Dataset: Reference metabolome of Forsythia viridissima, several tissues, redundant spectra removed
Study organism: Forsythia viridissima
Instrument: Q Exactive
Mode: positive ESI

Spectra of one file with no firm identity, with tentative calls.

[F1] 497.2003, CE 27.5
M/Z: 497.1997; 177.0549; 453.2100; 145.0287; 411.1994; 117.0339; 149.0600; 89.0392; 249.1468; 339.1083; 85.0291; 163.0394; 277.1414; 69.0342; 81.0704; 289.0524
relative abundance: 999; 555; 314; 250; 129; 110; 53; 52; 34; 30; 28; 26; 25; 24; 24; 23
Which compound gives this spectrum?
By mass alone: 89.0392 C7H5+, 85.0291 C4H5O2+. Formula candidates: C22H34NaO11+ (94% of fragment height).

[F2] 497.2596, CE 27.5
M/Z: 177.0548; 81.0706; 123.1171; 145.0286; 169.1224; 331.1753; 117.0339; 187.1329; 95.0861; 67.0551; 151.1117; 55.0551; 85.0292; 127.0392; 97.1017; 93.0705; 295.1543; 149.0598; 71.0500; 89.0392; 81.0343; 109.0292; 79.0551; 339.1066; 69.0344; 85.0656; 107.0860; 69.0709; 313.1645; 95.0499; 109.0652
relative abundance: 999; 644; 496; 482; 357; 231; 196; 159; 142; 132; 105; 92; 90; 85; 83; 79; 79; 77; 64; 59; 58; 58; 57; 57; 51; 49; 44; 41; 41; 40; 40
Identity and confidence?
Tentative composition C22H41O12+.
Annotated peaks: 55.0551: C4H7+ | 67.0551: C5H7+ | 69.0344: C4H5O+ | 69.0709: C5H9+ | 71.0500: C4H7O+ | 79.0551: C6H7+ | 81.0343: C5H5O+ | 81.0706: C6H9+ | 85.0292: C4H5O2+ | 85.0656: C5H9O+ | 89.0392: C7H5+ | 93.0705: C7H9+ | 95.0499: C6H7O+ | 95.0861: C7H11+ | 97.1017: C7H13+ | 107.0860: C8H11+ | 109.0292: C6H5O2+ | 109.0652: C7H9O+ | 117.0339: C8H5O+ | 123.1171: C9H15+ | 127.0392: C6H7O3+ | 145.0286: C9H5O2+ | 149.0598: C9H9O2+ | 151.1117: C10H15O+ | 169.1224: C10H17O2+ | 177.0548: C10H9O3+ | 187.1329: C10H19O3+ | 331.1753: C16H27O7+

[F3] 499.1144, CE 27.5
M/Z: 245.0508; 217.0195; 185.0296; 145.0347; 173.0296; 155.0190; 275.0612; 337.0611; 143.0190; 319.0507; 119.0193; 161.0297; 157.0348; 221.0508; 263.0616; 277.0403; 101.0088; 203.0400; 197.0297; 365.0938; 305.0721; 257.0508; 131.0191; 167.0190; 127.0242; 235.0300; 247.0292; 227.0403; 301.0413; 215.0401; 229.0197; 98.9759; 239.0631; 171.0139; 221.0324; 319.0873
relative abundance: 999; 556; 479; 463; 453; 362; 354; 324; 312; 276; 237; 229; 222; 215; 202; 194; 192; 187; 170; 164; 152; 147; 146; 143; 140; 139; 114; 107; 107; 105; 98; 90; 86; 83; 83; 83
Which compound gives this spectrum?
Mass differences fit C6H10O5 to 337.0611, C6H12O6 to 319.0507. Formula candidates: C22H24N2NaO8S+ (96% of fragment height).

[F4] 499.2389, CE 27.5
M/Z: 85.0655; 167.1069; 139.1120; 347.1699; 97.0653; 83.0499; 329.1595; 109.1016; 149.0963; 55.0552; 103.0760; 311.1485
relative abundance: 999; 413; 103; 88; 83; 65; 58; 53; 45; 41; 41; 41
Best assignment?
Formula candidates: C21H39O13+ (82% of fragment height). Top candidate: [M+H]+ of C21H38O13. If C21H39O13+: fragment formulas: 347.1699 C16H27O8+, 167.1069 C10H15O2+, 149.0963 C10H13O+, 139.1120 C9H15O+, 109.1016 C8H13+, 103.0760 C5H11O2+, 97.0653 C6H9O+, 85.0655 C5H9O+, 83.0499 C5H7O+, 55.0552 C4H7+.

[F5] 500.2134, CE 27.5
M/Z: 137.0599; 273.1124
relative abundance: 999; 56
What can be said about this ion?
[M+NH4]+ of C23H30O11; a weak lead is COc1cc(C(CO)C(O)c2ccc(OC3OC(CO)C(O)C(O)C3O)c(OC)c2)ccc1O or something close to it.
Chance of each structure for C23H30O11 [M+NH4]+: Hovetrichoside A, COc1cc(C(CO)C(OC2OC(CO)C(O)C(O)C2O)c2ccc(O)c(OC)c2)ccc1O 12% | COc1cc(C(CO)C(O)c2ccc(OC3OC(CO)C(O)C(O)C3O)c(OC)c2)ccc1O 11% | something else 77%
Annotated peaks: 137.0599: C8H9O2+ | 273.1124: C16H17O4+

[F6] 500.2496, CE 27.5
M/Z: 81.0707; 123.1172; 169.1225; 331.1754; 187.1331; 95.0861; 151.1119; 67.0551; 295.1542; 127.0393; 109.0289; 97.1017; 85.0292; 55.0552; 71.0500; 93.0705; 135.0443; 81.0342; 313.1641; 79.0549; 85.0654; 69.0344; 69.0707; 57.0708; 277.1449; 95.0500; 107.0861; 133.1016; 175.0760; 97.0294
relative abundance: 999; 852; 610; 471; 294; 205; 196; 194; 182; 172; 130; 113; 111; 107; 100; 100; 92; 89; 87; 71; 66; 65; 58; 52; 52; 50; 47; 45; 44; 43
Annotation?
Tentative composition C24H38NO10+.
Annotated peaks: 55.0552: C4H7+ | 57.0708: C4H9+ | 67.0551: C5H7+ | 69.0344: C4H5O+ | 69.0707: C5H9+ | 71.0500: C4H7O+ | 79.0549: C6H7+ | 81.0342: C5H5O+ | 81.0707: C6H9+ | 85.0292: C4H5O2+ | 85.0654: C5H9O+ | 93.0705: C7H9+ | 95.0500: C6H7O+ | 95.0861: C7H11+ | 97.0294: C5H5O2+ | 97.1017: C7H13+ | 107.0861: C8H11+ | 109.0289: C6H5O2+ | 123.1172: C9H15+ | 127.0393: C6H7O3+ | 133.1016: C10H13+ | 135.0443: C8H7O2+ | 151.1119: C10H15O+ | 169.1225: C10H17O2+ | 175.0760: C11H11O2+ | 187.1331: C10H19O3+ | 277.1449: C16H21O4+ | 295.1542: C16H23O5+ | 331.1754: C16H27O7+

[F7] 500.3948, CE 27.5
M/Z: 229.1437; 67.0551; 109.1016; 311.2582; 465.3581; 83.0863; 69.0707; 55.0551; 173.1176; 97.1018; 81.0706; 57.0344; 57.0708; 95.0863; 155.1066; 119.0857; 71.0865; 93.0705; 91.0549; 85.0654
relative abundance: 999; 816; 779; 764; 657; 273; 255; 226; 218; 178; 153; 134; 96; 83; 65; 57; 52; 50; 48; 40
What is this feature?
Likely formula C28H50O6 ([M+NH4]+, ion C28H54NO6+). Class: Glycerolipids.
Annotated peaks: 55.0551: C4H7+ | 57.0344: C3H5O+ | 57.0708: C4H9+ | 67.0551: C5H7+ | 69.0707: C5H9+ | 71.0865: C5H11+ | 81.0706: C6H9+ | 83.0863: C6H11+ | 85.0654: C5H9O+ | 91.0549: C7H7+ | 93.0705: C7H9+ | 95.0863: C7H11+ | 97.1018: C7H13+ | 109.1016: C8H13+ | 119.0857: C9H11+ | 155.1066: C9H15O2+ | 173.1176: C9H17O3+ | 229.1437: C12H21O4+ | 311.2582: C19H35O3+ | 465.3581: C28H49O5+ loss of H2O + NH3

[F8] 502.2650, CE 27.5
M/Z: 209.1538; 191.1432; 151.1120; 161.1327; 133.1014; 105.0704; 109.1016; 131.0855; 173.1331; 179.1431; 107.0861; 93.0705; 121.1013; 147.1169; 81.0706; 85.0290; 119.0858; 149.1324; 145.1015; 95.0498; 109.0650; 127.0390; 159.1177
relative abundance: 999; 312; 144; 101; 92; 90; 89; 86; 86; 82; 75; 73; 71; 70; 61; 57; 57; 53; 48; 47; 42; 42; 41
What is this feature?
Likely formula C24H36O10 ([M+NH4]+, ion C24H40NO10+).
Annotated peaks: 81.0706: C6H9+ | 85.0290: C4H5O2+ | 93.0705: C7H9+ | 95.0498: C6H7O+ | 105.0704: C8H9+ | 107.0861: C8H11+ | 109.0650: C7H9O+ | 109.1016: C8H13+ | 119.0858: C9H11+ | 121.1013: C9H13+ | 127.0390: C6H7O3+ | 131.0855: C10H11+ | 133.1014: C10H13+ | 145.1015: C11H13+ | 147.1169: C11H15+ | 149.1324: C11H17+ | 151.1120: C10H15O+ | 159.1177: C12H15+ | 161.1327: C12H17+ | 173.1331: C13H17+ | 179.1431: C12H19O+ | 191.1432: C13H19O+ | 209.1538: C13H21O2+

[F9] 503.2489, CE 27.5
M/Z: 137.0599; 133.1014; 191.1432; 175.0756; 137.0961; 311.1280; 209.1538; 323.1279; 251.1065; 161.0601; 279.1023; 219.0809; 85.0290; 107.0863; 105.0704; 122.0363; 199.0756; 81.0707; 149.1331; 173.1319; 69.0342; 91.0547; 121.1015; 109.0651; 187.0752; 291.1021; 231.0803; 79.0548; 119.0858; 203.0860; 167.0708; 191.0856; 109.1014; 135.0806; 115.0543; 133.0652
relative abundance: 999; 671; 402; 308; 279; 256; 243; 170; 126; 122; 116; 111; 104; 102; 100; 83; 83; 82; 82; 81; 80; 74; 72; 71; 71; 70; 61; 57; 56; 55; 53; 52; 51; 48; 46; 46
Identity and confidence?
Tentative composition C24H39O11+. This spectrum alone may not be enough to confirm it.
Chance of each structure for C24H38O11 [M+H]+: CC1=C(C=CC(C)OC2OC(COC3OCC(O)C(O)C3O)C(O)C(O)C2O)C(C)(C)CC(=O)C1 16% | CC1=CC(=O)CC(C)(C)C1C=CC(C)OC1OC(COC2OC(CO)C(O)C2O)C(O)C(O)C1O 5% | CC1=C(C=CC(C)OC2OC(CO)C(O)C(O)C2OC2OCC(O)(CO)C2O)C(C)(C)CC(=O)C1 3% | something else 76%
Annotated peaks: 69.0342: C4H5O+ | 79.0548: C6H7+ | 81.0707: C6H9+ | 85.0290: C4H5O2+ | 91.0547: C7H7+ | 105.0704: C8H9+ | 107.0863: C8H11+ | 109.0651: C7H9O+ | 109.1014: C8H13+ | 115.0543: C9H7+ | 119.0858: C9H11+ | 121.1015: C9H13+ | 133.0652: C9H9O+ | 133.1014: C10H13+ | 135.0806: C9H11O+ | 137.0599: C8H9O2+ | 137.0961: C9H13O+ | 149.1331: C11H17+ | 161.0601: C10H9O2+ | 167.0708: C9H11O3+ | 173.1319: C13H17+ | 175.0756: C11H11O2+ | 187.0752: C12H11O2+ | 191.0856: C15H11+ | 191.1432: C13H19O+ | 199.0756: C13H11O2+ | 203.0860: C16H11+ | 209.1538: C13H21O2+ | 219.0809: C16H11O+ | 231.0803: C17H11O+ | 251.1065: C17H15O2+

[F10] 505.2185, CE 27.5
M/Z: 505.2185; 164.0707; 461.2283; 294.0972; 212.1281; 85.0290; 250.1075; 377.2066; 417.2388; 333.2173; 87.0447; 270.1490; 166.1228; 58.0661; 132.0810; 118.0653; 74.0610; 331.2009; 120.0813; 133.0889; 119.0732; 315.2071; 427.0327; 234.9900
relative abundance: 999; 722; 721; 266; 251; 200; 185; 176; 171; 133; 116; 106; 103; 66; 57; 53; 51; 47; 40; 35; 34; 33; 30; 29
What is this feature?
Mass differences fit CO2 to 461.2283. Formula candidates: C25H33N2O9+ (85% of fragment height). If C25H33N2O9+: main product ions: 461.2283 C24H33N2O7+, 417.2388 C23H33N2O5+, 333.2173 C19H29N2O3+, 315.2071 C19H27N2O2+, 294.0972 C14H16NO6+, 270.1490 C17H20NO2+, 250.1075 C13H16NO4+, 212.1281 C11H18NO3+, 166.1228 C10H16NO+, 164.0707 C9H10NO2+, 132.0810 C9H10N+, 120.0813 C8H10N+, 118.0653 C8H8N+, 87.0447 C4H7O2+, 85.0290 C4H5O2+, 74.0610 C3H8NO+, 58.0661 C3H8N+.

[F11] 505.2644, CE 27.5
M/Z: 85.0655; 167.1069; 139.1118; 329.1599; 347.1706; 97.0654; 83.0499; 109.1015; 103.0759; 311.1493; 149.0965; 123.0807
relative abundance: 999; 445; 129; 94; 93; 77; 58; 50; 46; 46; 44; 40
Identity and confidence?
Tentative composition C24H41O11+.
Annotated peaks: 83.0499: C5H7O+ | 85.0655: C5H9O+ | 97.0654: C6H9O+ | 103.0759: C5H11O2+ | 109.1015: C8H13+ | 123.0807: C8H11O+ | 139.1118: C9H15O+ | 149.0965: C10H13O+ | 167.1069: C10H15O2+ | 311.1493: C16H23O6+ | 329.1599: C16H25O7+ | 347.1706: C16H27O8+

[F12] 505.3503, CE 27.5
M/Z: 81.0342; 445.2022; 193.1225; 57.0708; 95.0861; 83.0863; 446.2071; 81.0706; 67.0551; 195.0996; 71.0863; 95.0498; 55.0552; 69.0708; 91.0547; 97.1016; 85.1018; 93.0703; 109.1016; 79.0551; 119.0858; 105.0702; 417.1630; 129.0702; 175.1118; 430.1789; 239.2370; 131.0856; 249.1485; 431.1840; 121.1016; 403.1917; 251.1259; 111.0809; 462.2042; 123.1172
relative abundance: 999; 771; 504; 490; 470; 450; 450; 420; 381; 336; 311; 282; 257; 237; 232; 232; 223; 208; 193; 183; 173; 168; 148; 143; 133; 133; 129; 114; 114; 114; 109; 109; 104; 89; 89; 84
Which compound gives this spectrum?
By mass alone: 131.0856 C10H11+, 129.0702 C10H9+, 123.1172 C9H15+, 121.1016 C9H13+, 119.0858 C9H11+, 111.0809 C7H11O+, 109.1016 C8H13+, 105.0702 C8H9+, 97.1016 C7H13+, 95.0861 C7H11+, 95.0498 C6H7O+, 93.0703 C7H9+, 91.0547 C7H7+, 85.1018 C6H13+, 81.0706 C6H9+. Often a marker: 91.0547 (benzyl or tropylium); isomers are possible.

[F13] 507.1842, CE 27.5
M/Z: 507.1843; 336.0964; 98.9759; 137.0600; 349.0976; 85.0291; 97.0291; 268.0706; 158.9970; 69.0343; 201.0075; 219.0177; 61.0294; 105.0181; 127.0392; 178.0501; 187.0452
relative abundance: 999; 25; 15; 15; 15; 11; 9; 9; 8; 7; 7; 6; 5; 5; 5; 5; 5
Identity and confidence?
By mass alone: 137.0600 C8H9O2+, 127.0392 C6H7O3+, 105.0181 C3H5O4+, 97.0291 C5H5O2+, 85.0291 C4H5O2+.

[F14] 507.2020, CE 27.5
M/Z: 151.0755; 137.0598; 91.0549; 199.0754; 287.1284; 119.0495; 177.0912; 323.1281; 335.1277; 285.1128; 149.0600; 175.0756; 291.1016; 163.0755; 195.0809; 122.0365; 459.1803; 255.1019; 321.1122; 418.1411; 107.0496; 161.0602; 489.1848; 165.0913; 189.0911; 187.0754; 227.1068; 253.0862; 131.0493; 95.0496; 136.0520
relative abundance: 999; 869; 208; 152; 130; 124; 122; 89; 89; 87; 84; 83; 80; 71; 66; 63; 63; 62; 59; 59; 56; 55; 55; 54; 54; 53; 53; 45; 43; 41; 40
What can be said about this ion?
Likely formula C29H30O8 ([M+H]+, ion C29H31O8+).
Annotated peaks: 91.0549: C7H7+ | 95.0496: C6H7O+ | 107.0496: C7H7O+ | 119.0495: C8H7O+ | 131.0493: C9H7O+ | 137.0598: C8H9O2+ | 149.0600: C9H9O2+ | 151.0755: C9H11O2+ | 161.0602: C10H9O2+ | 163.0755: C10H11O2+ | 165.0913: C10H13O2+ | 175.0756: C11H11O2+ | 177.0912: C11H13O2+ | 187.0754: C12H11O2+ | 189.0911: C12H13O2+ | 195.0809: C14H11O+ | 199.0754: C13H11O2+ | 227.1068: C15H15O2+ | 253.0862: C16H13O3+ | 255.1019: C16H15O3+ | 285.1128: C17H17O4+ | 287.1284: C17H19O4+ | 291.1016: C19H15O3+ | 321.1122: C20H17O4+ | 323.1281: C20H19O4+ | 335.1277: C21H19O4+ | 459.1803: C28H27O6+ loss of CH4O2

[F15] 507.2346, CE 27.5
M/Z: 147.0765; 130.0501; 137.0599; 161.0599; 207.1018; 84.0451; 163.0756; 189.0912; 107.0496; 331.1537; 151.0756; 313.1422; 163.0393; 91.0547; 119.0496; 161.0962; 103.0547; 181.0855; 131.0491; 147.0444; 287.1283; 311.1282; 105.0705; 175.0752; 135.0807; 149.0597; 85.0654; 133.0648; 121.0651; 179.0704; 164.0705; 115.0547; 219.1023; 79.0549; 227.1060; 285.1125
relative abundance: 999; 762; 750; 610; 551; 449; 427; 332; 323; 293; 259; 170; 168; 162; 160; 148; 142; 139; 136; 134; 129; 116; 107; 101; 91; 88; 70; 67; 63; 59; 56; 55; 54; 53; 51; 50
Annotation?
By mass alone: 147.0765 C5H11N2O3+, 135.0807 C9H11O+, 131.0491 C9H7O+, 130.0501 C5H8NO3+, 121.0651 C8H9O+, 115.0547 C9H7+, 107.0496 C7H7O+, 105.0705 C8H9+, 103.0547 C8H7+, 91.0547 C7H7+, 85.0654 C5H9O+, 84.0451 C4H6NO+, 79.0549 C6H7+. Often a marker: 91.0547 (benzyl or tropylium), 84.0451 (glutamate or glutamine fragment); isomers are possible. Formula candidates: C25H35N2O9+ (93% of fragment height).
